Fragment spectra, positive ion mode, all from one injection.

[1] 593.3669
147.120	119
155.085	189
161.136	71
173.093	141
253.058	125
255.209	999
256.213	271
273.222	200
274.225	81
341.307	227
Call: Main product ions: 341.307 C21H41O3+, 273.222 C19H29O+, 255.209 C19H27+, 155.085 C12H11+. Tentative composition C33H53O9+. RT 6.4 min.

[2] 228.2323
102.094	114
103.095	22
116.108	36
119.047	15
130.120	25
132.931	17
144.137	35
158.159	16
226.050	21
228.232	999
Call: Tentative composition C14H30NO+. RT 6.4 min.

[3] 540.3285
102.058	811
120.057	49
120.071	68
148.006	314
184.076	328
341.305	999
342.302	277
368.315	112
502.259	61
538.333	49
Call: C25H51NO9P+; most likely C25H50NO9P as [M+H]+. No structure assigned. Likely class: Glycerophospholipids. RT 6.5 min.
Chance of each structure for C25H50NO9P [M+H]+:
- CCCCCCCCCCCCCCCCCC(=O)OCC(O)COP(=O)(O)OCC(NC)C(=O)O (0.37)
- CCCCCCCCCCCCCCCCCC(=O)OCC(O)COP(=O)(O)OCC(N)C(=O)OC (0.22)
- CCCCCCCCCCCCCCCCCC(=O)OCC(O)COP(=O)(O)OC(C)C(N)C(=O)O (0.21)
- other (0.20)

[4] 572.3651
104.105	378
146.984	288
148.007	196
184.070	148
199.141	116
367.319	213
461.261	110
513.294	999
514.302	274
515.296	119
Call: Precursor loses C3H9N to 513.294. Tentatively the lipid LPC 20:1 (C28H56NO7P, [M+Na]+). RT 6.5 min.

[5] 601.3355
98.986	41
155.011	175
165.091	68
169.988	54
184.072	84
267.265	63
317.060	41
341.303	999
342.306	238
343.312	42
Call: Probably LPI 18:0, C27H53O12P, as [M+H]+. RT 6.6 min.

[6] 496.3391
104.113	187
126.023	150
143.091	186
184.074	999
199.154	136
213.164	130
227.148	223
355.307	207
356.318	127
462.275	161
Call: Fragments: 356.318 C21H42NO3+, 213.164 C16H21+, 184.074 C5H15NO4P+. Tentative composition C24H51NO7P+. RT 6.7 min.

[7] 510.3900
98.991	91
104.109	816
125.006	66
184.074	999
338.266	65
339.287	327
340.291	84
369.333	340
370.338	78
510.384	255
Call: Ion formula C26H57NO6P+; adduct and structure open. A better scan would help confirm this. RT 6.8 min.

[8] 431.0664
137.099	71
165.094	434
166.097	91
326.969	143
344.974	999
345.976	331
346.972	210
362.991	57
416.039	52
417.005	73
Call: Reads as inorganic or metal-containing ion. RT 6.9 min.

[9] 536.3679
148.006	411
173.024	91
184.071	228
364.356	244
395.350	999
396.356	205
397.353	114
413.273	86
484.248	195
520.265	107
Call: Precursor loses C2H8NO4P to 395.350. Tentative composition C27H55NO7P+. Likely class: Glycerophospholipids. RT 6.9 min.

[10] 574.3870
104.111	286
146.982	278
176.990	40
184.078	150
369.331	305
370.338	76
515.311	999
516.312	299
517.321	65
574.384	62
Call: C28H58NNaO7P+; most likely C28H58NO7P as [M+Na]+. No structure assigned. Likely class: Glycerophospholipids. RT 6.9 min.

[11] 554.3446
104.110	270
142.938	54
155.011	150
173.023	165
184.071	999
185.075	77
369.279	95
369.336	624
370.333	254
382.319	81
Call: Ion formula C26H53NO9P+; adduct and structure open. A better scan would help confirm this. RT 7.1 min.

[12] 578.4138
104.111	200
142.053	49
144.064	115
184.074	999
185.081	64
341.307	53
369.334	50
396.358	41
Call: Tentatively the lipid LPC 22:1 or its isomer PC O-22:1 (C30H60NO7P, [M+H]+). RT 7.1 min.

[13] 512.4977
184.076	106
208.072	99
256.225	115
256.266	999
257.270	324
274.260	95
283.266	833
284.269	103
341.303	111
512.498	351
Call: Tentative composition C32H66NO3+. A better scan would help confirm this. RT 7.5 min.

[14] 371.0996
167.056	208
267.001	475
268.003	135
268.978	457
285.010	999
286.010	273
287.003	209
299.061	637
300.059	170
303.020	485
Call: Reads as siloxane background ion. RT 7.6 min.

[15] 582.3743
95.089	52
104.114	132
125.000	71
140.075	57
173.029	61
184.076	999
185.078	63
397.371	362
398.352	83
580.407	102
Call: C28H57NO9P+; most likely C28H56NO9P as [M+H]+. No structure assigned. Likely class: Glycerophospholipids. RT 7.9 min.

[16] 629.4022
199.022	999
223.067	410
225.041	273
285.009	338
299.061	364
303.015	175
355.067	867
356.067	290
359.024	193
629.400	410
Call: C35H58NaO8+; most likely C35H58O8 as [M+Na]+. No structure assigned. Much of the strong signal is not assigned to this ion. RT 8.1 min.

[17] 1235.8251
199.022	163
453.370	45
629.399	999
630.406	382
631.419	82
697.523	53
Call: Tentative composition C70H116NaO16+. This ion alone may not settle the call. Much of the strong signal is not assigned to this ion. RT 8.1 min.

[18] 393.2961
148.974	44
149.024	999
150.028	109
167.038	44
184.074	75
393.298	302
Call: C22H42NaO4+; most likely C22H42O4 as [M+Na]+. No structure assigned. RT 8.2 min.

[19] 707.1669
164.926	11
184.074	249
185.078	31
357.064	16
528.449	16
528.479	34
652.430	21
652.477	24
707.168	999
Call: Reads as siloxane background ion. A better scan would help confirm this. RT 8.5 min.

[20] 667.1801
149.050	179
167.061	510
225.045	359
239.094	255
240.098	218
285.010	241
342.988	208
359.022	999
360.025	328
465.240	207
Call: Reads as siloxane background ion. RT 8.6 min.

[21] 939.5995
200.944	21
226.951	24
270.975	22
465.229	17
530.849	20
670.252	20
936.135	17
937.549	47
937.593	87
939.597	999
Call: Tentative composition C51H88O13P+. A better scan would help confirm this. RT 8.6 min.

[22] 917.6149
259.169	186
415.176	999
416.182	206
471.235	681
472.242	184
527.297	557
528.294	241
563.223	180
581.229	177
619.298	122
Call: Fragments: 527.297 C31H43O7+, 415.176 C23H27O7+, 259.169 C17H23O2+. Tentatively CC(C)(C)c1cc(CCC(=O)OCC(CO)(COC(=O)CCc2cc(C(C)(C)C)c(O)c(C(C)(C)C)c2)COC(=O)CCc2cc(C(C)(C)C)c(O)c(C(C)(C)C)c2)cc(C(C)(C)C)c1O (C56H84O10, [M+H]+). RT 8.6 min.
Chance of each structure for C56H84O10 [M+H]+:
- CC(C)(C)c1cc(CCC(=O)OCC(CO)(COC(=O)CCc2cc(C(C)(C)C)c(O)c(C(C)(C)C)c2)COC(=O)CCc2cc(C(C)(C)C)c(O)c(C(C)(C)C)c2)cc(C(C)(C)C)c1O (0.70)
- other (0.30)

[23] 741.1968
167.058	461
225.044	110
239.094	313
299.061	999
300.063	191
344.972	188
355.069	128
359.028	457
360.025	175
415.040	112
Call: Reads as siloxane background ion. RT 8.9 min.

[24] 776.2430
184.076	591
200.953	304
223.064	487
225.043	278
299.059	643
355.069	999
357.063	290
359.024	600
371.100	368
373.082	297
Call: Reads as siloxane background ion. A better scan would help confirm this. RT 8.9 min.

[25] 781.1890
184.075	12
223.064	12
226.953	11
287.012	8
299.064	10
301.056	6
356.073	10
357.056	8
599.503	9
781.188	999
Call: Reads as siloxane background ion. A better scan would help confirm this. RT 8.9 min.

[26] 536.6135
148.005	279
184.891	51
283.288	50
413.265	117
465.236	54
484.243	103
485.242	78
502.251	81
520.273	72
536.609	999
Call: Tentative composition C37H78N+. A better scan would help confirm this. RT 9.0 min.

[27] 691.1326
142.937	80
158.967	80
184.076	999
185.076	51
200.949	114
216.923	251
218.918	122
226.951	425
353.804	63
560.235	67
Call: Reads as inorganic or metal-containing ion. A better scan would help confirm this. RT 9.1 min.

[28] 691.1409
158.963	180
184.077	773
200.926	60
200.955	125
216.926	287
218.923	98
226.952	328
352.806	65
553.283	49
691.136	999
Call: Reads as inorganic or metal-containing ion. A better scan would help confirm this. RT 9.1 min.

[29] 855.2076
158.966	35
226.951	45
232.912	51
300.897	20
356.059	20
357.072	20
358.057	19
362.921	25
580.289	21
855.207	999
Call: Tentative composition C42H40NaO18+. A better scan would help confirm this. RT 9.3 min.

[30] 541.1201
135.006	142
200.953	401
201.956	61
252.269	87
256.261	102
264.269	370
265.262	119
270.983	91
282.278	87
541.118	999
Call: Reads as siloxane background ion. A better scan would help confirm this. RT 9.3 min.

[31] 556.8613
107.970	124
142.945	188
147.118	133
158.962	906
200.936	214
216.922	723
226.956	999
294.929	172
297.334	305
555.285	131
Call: Reads as inorganic or metal-containing ion. RT 9.4 min.

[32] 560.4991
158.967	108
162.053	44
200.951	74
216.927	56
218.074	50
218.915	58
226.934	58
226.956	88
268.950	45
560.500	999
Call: Reads as inorganic or metal-containing ion. A better scan would help confirm this. RT 9.4 min.

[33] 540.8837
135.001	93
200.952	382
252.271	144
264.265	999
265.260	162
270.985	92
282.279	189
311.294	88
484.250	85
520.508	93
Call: Reads as inorganic or metal-containing ion. A better scan would help confirm this. RT 9.4 min.

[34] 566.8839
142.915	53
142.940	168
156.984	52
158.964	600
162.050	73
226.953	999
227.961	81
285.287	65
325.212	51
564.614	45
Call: Reads as inorganic or metal-containing ion. RT 9.5 min.

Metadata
Source given for the study: animalia
Mass spectrometer: maXis
Preparation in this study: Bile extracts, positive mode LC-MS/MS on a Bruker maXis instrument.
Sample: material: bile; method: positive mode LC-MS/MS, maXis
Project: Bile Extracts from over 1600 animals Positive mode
